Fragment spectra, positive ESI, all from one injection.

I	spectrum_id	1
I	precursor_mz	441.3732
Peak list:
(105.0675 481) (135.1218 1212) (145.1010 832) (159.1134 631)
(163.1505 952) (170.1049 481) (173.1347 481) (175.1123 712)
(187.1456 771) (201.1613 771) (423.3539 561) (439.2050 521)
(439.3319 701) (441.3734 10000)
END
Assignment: Tentative composition C30H49O2+. Elutes at 494 s.

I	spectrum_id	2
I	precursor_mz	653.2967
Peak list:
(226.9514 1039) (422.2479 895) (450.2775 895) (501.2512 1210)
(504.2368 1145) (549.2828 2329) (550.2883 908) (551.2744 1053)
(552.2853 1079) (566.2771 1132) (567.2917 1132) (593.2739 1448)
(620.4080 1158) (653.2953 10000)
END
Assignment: Likely formula C37H40N4O7 ([M+H]+, ion C37H41N4O7+). A better scan would help confirm this. Elutes at 574 s.
Fragment ions: 653.2953 precursor; 593.2739 C35H37N4O5+ loss of C2H4O2; 567.2917 C34H39N4O4+ loss of C3H2O3; 552.2853 C34H38N3O4+; 504.2368 C30H34NO6+

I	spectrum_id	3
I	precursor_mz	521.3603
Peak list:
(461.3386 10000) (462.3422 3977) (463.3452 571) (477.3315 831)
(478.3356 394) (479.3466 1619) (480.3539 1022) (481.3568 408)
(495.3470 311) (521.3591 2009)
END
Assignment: Likely formula C32H50O4 ([M+Na]+, ion C32H50NaO4+). Elutes at 526 s.
Fragment ions: 521.3591 precursor; 479.3466 C30H48NaO3+ loss of C2H2O; 461.3386 C30H46NaO2+ loss of C2H4O2

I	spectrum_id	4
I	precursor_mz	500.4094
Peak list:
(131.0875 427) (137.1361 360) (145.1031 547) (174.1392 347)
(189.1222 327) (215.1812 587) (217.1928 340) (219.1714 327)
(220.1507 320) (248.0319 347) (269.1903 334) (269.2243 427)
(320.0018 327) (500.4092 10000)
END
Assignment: Tentative composition C32H54NO3+. Elutes at 458 s.

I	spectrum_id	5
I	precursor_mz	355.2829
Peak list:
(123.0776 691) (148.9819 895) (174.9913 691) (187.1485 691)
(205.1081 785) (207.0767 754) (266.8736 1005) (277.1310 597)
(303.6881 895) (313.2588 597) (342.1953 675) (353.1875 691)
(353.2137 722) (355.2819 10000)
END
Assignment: Tentative composition C19H40NaO4+. This ion alone may not settle the call. Elutes at 441 s.

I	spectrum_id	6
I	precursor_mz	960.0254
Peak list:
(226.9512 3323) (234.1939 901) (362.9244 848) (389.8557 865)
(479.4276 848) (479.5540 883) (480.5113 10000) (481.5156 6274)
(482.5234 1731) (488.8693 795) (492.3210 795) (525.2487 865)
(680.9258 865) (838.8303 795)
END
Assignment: Tentative composition C64H131N2O2+. This ion alone may not settle the call. Much of the strong signal is not assigned to this ion. Elutes at 702 s.

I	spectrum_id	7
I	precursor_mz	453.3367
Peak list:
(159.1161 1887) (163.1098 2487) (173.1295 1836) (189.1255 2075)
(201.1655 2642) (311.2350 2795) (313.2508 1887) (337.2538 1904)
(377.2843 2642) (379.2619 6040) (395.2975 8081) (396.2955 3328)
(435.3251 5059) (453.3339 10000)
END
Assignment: Tentative composition C30H45O3+. Elutes at 478 s.
Fragment ions: 453.3339 precursor; 435.3251 C30H43O2+ loss of H2O; 395.2975 C27H39O2+ loss of C3H6O; 379.2619 C26H35O2+ loss of C4H10O; 377.2843 C27H37O+ loss of C3H8O2; 337.2538 C24H33O+; 313.2508 C22H33O+; 311.2350 C22H31O+; 201.1655 C15H21+; 189.1255 C13H17O+; 163.1098 C11H15O+; 159.1161 C12H15+

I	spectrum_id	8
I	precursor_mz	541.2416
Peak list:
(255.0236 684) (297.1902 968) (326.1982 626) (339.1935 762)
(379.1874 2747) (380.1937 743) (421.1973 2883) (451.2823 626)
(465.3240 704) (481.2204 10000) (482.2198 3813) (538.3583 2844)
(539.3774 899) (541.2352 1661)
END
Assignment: Tentative composition C28H38NaO9+. Elutes at 406 s.
Fragment ions: 541.2352 precursor; 481.2204 C26H34NaO7+ loss of C2H4O2; 379.1874 C22H28NaO4+; 297.1902 C13H29O7+; 255.0236 C12H8NaO5+
Candidates for C28H38O9 [M+Na]+, with the chance of each: C=C1C(=O)C23C(OC(C)=O)CC4C(C)(C)CCC(OC(C)=O)C4(C)C2C(OC(C)=O)CC1C3OC(C)=O: 0.12; C=C1C(=O)C23C(OC(C)=O)CC4C(C)(C)CCC(OC(C)=O)C4(C)C2CC(OC(C)=O)C1C3OC(C)=O: 0.06; not listed: 0.82

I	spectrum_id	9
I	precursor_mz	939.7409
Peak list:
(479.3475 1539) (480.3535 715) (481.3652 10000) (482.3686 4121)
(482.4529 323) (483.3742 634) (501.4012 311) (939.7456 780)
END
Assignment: Tentative composition C60H100NaO6+. Elutes at 458 s.

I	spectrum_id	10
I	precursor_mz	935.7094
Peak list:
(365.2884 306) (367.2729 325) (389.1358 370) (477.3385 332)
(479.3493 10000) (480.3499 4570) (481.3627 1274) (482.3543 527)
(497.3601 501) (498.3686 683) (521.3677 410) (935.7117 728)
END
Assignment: Tentative composition C60H96NaO6+. Elutes at 499 s.
Fragment ions: 935.7117 precursor; 521.3677 C34H49O4+

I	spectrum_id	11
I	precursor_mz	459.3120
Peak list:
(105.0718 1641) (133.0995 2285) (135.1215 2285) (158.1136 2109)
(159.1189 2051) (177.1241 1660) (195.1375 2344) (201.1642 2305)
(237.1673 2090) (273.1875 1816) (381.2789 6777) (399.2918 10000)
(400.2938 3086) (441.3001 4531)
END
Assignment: Tentative composition C28H43O5+. Elutes at 377 s.
Fragment ions: 441.3001 C28H41O4+ loss of H2O; 399.2918 C26H39O3+ loss of C2H4O2; 381.2789 C26H37O2+ loss of C2H6O3; 273.1875 C18H25O2+; 237.1673 C11H25O5+; 201.1642 C15H21+; 195.1375 C12H19O2+; 133.0995 C10H13+
Candidates for C28H42O5 [M+H]+, with the chance of each: CC(=O)OCC12CCCC(C)(C)C1CCC1(C)C2CC(O)C2(C)C(C=O)C(C(C)=O)=CCC12: 0.08; CC(=O)OCC12CCCC(C)(C)C1CCC1(C)C2CC2OC(=O)C3C(C(C)O)=CCC1C23C: 0.04; not listed: 0.88

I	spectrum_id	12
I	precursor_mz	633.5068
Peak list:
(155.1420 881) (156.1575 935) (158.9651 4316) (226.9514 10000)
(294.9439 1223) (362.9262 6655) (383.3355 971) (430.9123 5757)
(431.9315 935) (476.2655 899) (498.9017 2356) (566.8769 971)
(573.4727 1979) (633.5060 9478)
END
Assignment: Reads as inorganic or metal-containing ion. A better scan would help confirm this. Elutes at 734 s.

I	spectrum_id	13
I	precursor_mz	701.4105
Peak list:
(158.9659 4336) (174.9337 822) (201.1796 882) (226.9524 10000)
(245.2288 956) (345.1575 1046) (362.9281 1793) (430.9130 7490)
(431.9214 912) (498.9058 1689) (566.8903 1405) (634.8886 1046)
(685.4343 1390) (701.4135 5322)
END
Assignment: Tentative composition C42H63KO4P+. This ion alone may not settle the call. Much of the strong signal is not assigned to this ion. Elutes at 712 s.

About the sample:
Organism: Cyanobacteria
MS platform: maXis
Preparation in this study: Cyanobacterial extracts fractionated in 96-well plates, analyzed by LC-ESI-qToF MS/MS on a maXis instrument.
Sample: method: LC-ESI-qToF MS/MS, maXis
Data set: Cyanobacteria
